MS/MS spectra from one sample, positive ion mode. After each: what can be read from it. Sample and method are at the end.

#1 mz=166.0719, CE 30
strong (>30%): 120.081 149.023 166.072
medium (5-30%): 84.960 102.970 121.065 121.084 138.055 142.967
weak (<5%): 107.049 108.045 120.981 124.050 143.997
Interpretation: Tentative composition C6H8N5O+. This spectrum alone may not be enough to confirm it. Some main peaks are unassigned, so the spectrum may be mixed. The spectrum may be mixed. Elutes at 317 s.

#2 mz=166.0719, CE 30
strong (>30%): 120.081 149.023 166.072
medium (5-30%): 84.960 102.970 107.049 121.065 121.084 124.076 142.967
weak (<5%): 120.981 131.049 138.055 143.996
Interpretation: Tentative composition C6H8N5O+. This spectrum alone may not be enough to confirm it. Some main peaks are unassigned, so the spectrum may be mixed. The spectrum may be mixed. Elutes at 341 s.

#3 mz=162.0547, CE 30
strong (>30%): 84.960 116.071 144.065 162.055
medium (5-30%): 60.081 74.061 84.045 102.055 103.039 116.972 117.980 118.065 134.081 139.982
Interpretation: Tentative composition C9H8NO2+. The spectrum may be mixed. Elutes at 137 s.

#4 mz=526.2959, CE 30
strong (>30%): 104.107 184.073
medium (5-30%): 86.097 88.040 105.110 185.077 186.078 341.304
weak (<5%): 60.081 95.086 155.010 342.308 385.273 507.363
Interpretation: Small ions: 104.107 C5H14NO+, 88.040 C3H6NO2+, 86.097 C5H12N+. No formula scored well. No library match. The spectrum may be mixed. Elutes at 816 s.

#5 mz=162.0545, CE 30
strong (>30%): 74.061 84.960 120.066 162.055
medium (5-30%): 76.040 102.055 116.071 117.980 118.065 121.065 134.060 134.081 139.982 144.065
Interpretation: Tentative composition C9H8NO2+. A better scan would help confirm this. The spectrum may be mixed. Elutes at 178 s.

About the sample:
Sample origin: Mus musculus
MS platform: Thermo Q Exactive Orbitrap
Material: kidney
Method: positive mode
Time: day 21 after surgery
Treatment: unilateral ischemia-reperfusion (UIR)
Strain: C57BL/6
Title: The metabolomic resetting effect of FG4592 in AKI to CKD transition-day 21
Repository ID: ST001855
